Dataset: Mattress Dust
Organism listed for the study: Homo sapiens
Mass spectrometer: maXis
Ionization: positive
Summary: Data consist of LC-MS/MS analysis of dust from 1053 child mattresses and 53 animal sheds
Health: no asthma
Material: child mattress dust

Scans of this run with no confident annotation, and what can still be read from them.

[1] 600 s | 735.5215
{735.520, 999} precursor, {650.424, 42}, {651.421, 40} C31H64NaO12+ (C6H12 lost), {650.922, 38}
ID: C37H76NaO12+; most likely C37H76O12 as [M+Na]+. No structure assigned. Likely class: Organooxygen compounds. This ion alone may not settle the call. (p = 0.86)

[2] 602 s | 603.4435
{603.442, 999} precursor, {133.087, 53}, {177.112, 49}, {144.077, 25}, {421.237, 24} C18H38NaO9+, {166.091, 21}, {377.210, 20} C16H34NaO8+, {333.187, 20} C14H30NaO7+, {221.136, 18}, {289.164, 16}, {124.079, 16}, {471.317, 15}, {569.316, 13}, {161.115, 12} C8H17O3+
ID: C31H64NaO9+; most likely C31H64O9 as [M+Na]+. No structure assigned. (p = 0.73).
Candidates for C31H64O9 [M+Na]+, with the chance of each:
- 0.27 CCCCCCCCCCCCCCCOCCOCCOCCOCCOCCOCCOCCOCCO
- 0.16 CCCCCCCCCCCCCOCCOCCOCCOCCOCCOCCOCCOCCOCC
- 0.04 CCCCCCCCCCCCOCC(C)OCC(C)OCC(C)OCCOCCOCCOCCOCCO
- 0.53 other

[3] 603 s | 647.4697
{647.469, 999} precursor, {177.112, 24}, {133.087, 21}, {606.389, 20}, {166.089, 19}, {144.076, 13}, {377.216, 12} C16H34NaO8+, {188.103, 11}, {221.137, 7}, {606.885, 6}, {210.118, 6}, {254.135, 6}, {333.185, 6}
ID: C33H68NaO10+; most likely C33H68O10 as [M+Na]+. No structure assigned. (p = 0.75).
Candidates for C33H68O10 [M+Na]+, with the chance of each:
- 0.39 CCCCCCCCCCCCCCCOCCOCCOCCOCCOCCOCCOCCOCCOCCO
- 0.12 CCCCCCCCCCCCCOCCOCCOCCOCCOCCOCCOCCOCCOCCOCC
- 0.05 CCCCCCCCCCCCOCC(C)OCC(C)OCC(C)OCCOCCOCCOCCOCCOCCO
- 0.44 other

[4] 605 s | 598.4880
{133.086, 999}, {177.112, 772}, {581.461, 281} C31H65O9+ (NH3 lost), {371.227, 242} C16H35O9+, {221.136, 199}, {299.291, 155}, {582.464, 148} C30H64NO9+ (CH4 lost), {211.240, 144} C15H31+, {598.486, 133} precursor, {343.317, 119}, {239.149, 110} C10H23O6+, {134.091, 101}, {178.117, 95}, {327.201, 89} C14H31O8+
ID: Tentatively CCCCCCCCCCCCCCCOCCOCCOCCOCCOCCOCCOCCOCCO or a related isomer (C31H64O9, [M+NH4]+). (p = 0.51).
Candidates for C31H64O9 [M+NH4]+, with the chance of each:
- 0.41 CCCCCCCCCCCCCCCOCCOCCOCCOCCOCCOCCOCCOCCO
- 0.59 other

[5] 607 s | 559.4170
{559.418, 999} precursor, {177.111, 32}, {133.086, 29}, {144.076, 21}, {166.090, 17}, {333.186, 14} C14H30NaO7+, {221.137, 10}, {525.283, 10}, {377.214, 9} C16H34NaO8+, {155.098, 8}, {188.100, 7}, {419.225, 7}, {289.164, 7}, {421.240, 6}
ID: C29H60NaO8+; most likely C29H60O8 as [M+Na]+. No structure assigned. (p = 0.72).
Candidates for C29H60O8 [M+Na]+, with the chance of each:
- 0.36 CCCCCCCCCCCCCOCCOCCOCCOCCOCCOCCOCCOCC
- 0.15 CCCCCCCCCCCCCCCOCCOCCOCCOCCOCCOCCOCCO
- 0.04 CCCCCCCCCCCCOCCOCCOCCOCCOCCCCCOCCOCCO
- 0.45 other

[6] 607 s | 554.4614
{133.087, 999}, {177.111, 863}, {327.198, 360} C14H31O8+, {537.435, 262} C29H61O8+ (NH3 lost), {221.135, 206}, {155.179, 188} C11H23+, {299.293, 157} C19H39O2+, {211.241, 143} C15H31+, {283.174, 133} C12H27O7+, {199.127, 129}, {141.161, 117}, {333.192, 117}, {124.082, 104}, {328.204, 99}
ID: Tentatively CCCCCCCCCCCCCCCOCCOCCOCCOCCOCCOCCOCCO or a related isomer (C29H60O8, [M+NH4]+). Likely class: Organooxygen compounds. (p = 0.53).
Candidates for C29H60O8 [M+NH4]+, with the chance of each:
- 0.53 CCCCCCCCCCCCCCCOCCOCCOCCOCCOCCOCCOCCO
- 0.47 other

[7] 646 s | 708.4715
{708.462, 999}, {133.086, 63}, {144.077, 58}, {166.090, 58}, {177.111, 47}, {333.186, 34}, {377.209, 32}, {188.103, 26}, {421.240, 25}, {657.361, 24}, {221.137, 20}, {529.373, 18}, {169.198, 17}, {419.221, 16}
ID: Formula candidates: C36H70NO10S+ 0.13. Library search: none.

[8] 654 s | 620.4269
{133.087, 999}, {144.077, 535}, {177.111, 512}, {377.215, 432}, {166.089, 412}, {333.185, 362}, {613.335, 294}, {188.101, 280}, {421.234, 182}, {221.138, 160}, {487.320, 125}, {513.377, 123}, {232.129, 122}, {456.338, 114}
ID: Formula candidates: C32H63NO8P+ 0.35. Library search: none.

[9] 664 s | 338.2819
{338.282, 999} precursor, {134.097, 354} C9H12N+, {135.098, 108}, {267.196, 73}, {266.189, 62} C19H24N+ from *C(C)(C)c1ccc(Nc2ccc(C(C)(C)C)cc2)cc1, {106.065, 40} C7H8N+
ID: Likely CC(C)(C)CC(C)(C)c1ccc(Nc2ccc(C(C)(C)C)cc2)cc1 (C24H35N, [M+H]+). (p = 0.75).
Candidates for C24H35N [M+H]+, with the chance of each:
- 0.75 CC(C)(C)CC(C)(C)c1ccc(Nc2ccc(C(C)(C)C)cc2)cc1
- 0.25 other

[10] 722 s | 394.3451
{394.345, 999} precursor, {322.252, 150} C23H32N+ (C5H12 lost), {134.097, 102} C9H12N+, {323.256, 81}, {135.100, 24}, {324.263, 24}, {282.219, 20} C20H28N+, {251.162, 19}
ID: Tentatively DODPA, CC(C)(C)CC(C)(C)c1ccc(Nc2ccc(C(C)(C)CC(C)(C)C)cc2)cc1 (C28H43N, [M+H]+). Likely class: Benzene and substituted derivatives. (p = 0.69).
Candidates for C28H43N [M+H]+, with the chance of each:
- 0.69 DODPA, CC(C)(C)CC(C)(C)c1ccc(Nc2ccc(C(C)(C)CC(C)(C)C)cc2)cc1
- 0.12 CCCCCC(C)(C)c1ccc(Nc2ccc(C(C)(C)CCCCC)cc2)cc1
- 0.04 CCC(C)(C)C(C)(C)c1ccc(Nc2ccc(C(C)(C)C(C)(C)CC)cc2)cc1
- 0.15 other

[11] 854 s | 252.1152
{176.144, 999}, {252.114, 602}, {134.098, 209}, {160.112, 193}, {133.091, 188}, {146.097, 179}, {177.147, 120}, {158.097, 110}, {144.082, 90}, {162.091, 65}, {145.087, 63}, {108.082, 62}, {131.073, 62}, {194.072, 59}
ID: Fragments with one fitting formula: 108.082 C7H10N+. Formula candidates: C14H19ClNO+ 0.29; C12H18N3OS+ 0.18. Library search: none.

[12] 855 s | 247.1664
{124.089, 999} C6H10N3+, {148.088, 369} C8H10N3+ (C4H9N3 lost), {165.113, 118} C8H13N4+ (C4H6N2 lost), {107.062, 78} C6H7N2+, {125.091, 64}, {189.113, 51} C10H13N4+ (C2H6N2 lost), {166.118, 30}
ID: Best ion formula, uncertain: C12H19N6+. (p = 0.74)
